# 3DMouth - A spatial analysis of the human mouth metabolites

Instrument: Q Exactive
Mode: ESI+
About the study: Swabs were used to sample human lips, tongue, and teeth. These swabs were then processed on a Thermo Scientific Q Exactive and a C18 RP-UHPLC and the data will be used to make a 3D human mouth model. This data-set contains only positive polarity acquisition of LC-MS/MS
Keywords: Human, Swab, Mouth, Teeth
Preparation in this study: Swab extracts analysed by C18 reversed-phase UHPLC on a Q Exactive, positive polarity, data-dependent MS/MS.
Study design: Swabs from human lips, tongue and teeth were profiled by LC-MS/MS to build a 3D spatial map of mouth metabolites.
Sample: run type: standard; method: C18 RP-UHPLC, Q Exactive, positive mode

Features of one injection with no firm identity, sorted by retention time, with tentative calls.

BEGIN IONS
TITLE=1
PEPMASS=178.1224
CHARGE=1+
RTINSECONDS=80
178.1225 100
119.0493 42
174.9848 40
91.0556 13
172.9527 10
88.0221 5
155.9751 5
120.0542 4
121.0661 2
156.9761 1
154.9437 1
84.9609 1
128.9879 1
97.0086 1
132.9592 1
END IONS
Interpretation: Composition C11H16NO+; not identified further.

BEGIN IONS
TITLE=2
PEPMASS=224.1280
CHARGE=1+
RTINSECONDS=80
224.1279 100 C12H18NO3+ precursor
165.0547 39 C9H9O3+ loss of C3H9N
93.0704 29 C7H9+ loss of C5H9NO3
200.9721 21
155.9768 20
121.0650 18 C8H9O+ loss of C4H9NO2
184.9720 16
177.9587 12
220.9076 7
79.0554 5 C6H7+ loss of C6H11NO3
137.9651 3
91.0554 3 C7H7+ loss of C5H11NO3
174.9957 3
166.0601 3
201.9753 3
159.9699 3
210.9243 3
178.9584 3
103.0773 2
156.9751 2
199.0340 2
113.9645 2
END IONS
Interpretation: Ion formula probably C12H18NO3+. A better scan would help confirm this. Estimated probability 0.79.

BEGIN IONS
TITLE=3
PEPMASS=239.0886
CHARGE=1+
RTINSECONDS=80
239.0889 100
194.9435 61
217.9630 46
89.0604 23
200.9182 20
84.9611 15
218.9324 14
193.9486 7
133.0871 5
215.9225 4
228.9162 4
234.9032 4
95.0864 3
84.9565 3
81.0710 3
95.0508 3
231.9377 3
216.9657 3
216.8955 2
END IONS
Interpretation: Ion formula probably C10H16NaO5+. This ion alone may not settle the call. Some main peaks are unassigned, so the spectrum may be mixed.

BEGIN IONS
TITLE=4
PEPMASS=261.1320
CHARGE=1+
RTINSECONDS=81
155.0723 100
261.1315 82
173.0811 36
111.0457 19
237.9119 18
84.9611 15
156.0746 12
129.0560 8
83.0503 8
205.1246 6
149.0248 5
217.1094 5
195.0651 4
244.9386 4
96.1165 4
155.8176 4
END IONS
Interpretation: Likely magnesium adduct ion: MgC12H19N3O2+. Estimated probability 0.65.

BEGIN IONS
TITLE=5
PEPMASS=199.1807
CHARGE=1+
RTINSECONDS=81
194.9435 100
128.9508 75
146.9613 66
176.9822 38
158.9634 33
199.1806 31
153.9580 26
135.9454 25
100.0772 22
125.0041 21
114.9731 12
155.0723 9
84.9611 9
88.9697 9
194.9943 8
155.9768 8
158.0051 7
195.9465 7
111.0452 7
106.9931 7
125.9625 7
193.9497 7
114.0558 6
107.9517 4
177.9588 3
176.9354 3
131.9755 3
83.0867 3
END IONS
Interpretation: Ion formula probably C11H23N2O+. This spectrum alone may not be enough to confirm it. Some main peaks are unassigned, so the spectrum may be mixed.

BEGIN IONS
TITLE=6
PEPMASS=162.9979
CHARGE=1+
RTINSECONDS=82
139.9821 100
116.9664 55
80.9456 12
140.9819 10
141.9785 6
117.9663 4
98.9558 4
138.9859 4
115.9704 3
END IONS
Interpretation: Likely inorganic or metal-containing ion. Estimated probability 0.80.

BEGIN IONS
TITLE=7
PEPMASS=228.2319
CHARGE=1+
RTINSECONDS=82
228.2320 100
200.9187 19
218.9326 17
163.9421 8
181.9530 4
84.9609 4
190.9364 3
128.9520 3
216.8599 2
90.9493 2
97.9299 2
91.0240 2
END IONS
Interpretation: Likely inorganic or metal-containing ion. Estimated probability 0.80.

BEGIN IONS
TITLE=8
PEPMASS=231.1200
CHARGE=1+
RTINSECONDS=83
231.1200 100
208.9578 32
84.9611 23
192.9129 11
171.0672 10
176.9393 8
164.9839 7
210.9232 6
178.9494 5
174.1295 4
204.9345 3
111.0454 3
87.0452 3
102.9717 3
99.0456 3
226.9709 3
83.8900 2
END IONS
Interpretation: Ion formula probably C9H20NaO5+. A better scan would help confirm this.

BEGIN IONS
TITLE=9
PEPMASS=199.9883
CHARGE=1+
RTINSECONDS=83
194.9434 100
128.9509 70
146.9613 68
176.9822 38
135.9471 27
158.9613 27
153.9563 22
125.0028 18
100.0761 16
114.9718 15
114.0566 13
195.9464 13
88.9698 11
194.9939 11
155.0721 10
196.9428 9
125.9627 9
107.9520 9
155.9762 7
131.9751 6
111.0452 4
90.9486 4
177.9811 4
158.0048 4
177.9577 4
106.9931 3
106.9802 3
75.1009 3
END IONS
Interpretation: Likely inorganic or metal-containing ion. Estimated probability 0.80.

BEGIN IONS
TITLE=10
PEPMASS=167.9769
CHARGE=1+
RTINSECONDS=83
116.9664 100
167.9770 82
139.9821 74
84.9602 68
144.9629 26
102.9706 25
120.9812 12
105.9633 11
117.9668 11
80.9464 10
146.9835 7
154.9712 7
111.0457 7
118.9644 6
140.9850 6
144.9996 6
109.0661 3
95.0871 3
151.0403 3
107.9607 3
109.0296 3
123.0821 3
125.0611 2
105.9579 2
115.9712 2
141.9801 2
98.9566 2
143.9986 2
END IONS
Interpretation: Likely inorganic or metal-containing ion. Estimated probability 0.80.

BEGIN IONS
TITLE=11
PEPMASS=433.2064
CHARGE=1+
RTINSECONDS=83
155.0702 100 C8H11O3+
433.2065 38 C20H33O10+ precursor
173.0808 21 C8H13O4+
111.0443 15 C6H7O2+
217.1068 15 C10H17O5+
156.0734 9
389.1801 8 C18H29O9+ loss of C2H4O
83.0497 7 C5H7O+
129.0547 5 C6H9O3+
127.0755 4 C7H11O2+
261.1329 2
174.0841 2
113.0603 2
END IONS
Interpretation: [M+H]+ of C20H32O10; best candidate, uncertain: 1,4,7,14,17,20-hexaoxacyclohexacosane-8,13,21,26-tetrone, O=C1CCCCC(=O)OCCOCCOC(=O)CCCCC(=O)OCCOCCO1. Estimated probability 0.67.
Structure candidates for C20H32O10 [M+H]+, most likely first: 1,4,7,14,17,20-hexaoxacyclohexacosane-8,13,21,26-tetrone, O=C1CCCCC(=O)OCCOCCOC(=O)CCCCC(=O)OCCOCCO1 0.67 | not listed 0.33

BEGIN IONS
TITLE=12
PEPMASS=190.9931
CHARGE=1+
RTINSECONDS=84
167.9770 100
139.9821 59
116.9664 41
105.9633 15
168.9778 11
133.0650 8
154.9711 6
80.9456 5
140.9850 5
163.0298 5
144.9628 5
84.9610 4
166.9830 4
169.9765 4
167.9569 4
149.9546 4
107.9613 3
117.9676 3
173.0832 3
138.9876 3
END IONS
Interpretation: Likely inorganic or metal-containing ion. Estimated probability 0.80.

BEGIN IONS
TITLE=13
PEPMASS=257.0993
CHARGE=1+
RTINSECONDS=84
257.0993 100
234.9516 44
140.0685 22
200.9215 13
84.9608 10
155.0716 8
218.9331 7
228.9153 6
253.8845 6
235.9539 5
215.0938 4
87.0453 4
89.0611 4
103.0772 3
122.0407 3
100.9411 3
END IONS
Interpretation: Composition C10H18NaO6+; not identified further. This ion alone may not settle the call.

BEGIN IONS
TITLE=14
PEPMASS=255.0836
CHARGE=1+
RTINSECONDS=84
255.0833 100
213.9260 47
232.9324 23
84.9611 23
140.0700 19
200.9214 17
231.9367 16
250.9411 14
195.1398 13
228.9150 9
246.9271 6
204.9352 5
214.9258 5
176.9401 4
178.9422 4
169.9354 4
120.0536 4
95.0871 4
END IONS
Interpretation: Ion formula probably C10H16NaO6+. This ion alone may not settle the call. Some main peaks are unassigned, so the spectrum may be mixed.

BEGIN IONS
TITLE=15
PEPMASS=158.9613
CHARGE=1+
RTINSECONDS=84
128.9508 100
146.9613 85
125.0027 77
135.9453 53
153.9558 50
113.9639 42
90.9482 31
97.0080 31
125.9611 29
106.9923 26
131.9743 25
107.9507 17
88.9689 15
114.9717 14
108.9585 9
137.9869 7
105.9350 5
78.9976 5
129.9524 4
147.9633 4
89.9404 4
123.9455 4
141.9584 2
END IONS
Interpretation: Likely inorganic or metal-containing ion. Estimated probability 0.80.

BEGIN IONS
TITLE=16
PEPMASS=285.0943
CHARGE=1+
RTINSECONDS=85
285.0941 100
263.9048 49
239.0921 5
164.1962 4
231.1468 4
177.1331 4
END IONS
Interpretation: Ion formula probably C11H18NaO7+. This ion alone may not settle the call.

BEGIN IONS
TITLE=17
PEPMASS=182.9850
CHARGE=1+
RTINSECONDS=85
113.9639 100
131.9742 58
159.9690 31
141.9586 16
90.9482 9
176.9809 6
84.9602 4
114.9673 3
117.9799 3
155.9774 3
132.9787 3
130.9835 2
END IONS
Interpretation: Likely inorganic or metal-containing ion. Estimated probability 0.80.

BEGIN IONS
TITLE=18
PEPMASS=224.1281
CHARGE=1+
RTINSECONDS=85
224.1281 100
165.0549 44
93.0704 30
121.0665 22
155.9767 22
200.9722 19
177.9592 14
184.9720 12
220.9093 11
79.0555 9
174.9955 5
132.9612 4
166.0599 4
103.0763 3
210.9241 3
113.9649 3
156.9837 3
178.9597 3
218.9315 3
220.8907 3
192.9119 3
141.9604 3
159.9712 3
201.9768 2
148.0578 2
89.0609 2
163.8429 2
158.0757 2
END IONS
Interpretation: Ion formula probably C12H18NO3+. A better scan would help confirm this.

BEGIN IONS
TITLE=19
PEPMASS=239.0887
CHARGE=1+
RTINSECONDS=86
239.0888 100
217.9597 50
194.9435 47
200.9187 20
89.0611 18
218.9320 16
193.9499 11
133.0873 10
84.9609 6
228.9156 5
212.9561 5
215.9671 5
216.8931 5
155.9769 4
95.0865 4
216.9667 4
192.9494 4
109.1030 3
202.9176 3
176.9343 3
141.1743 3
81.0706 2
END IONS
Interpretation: Ion formula probably C10H16NaO5+. This ion alone may not settle the call. Some main peaks are unassigned, so the spectrum may be mixed.
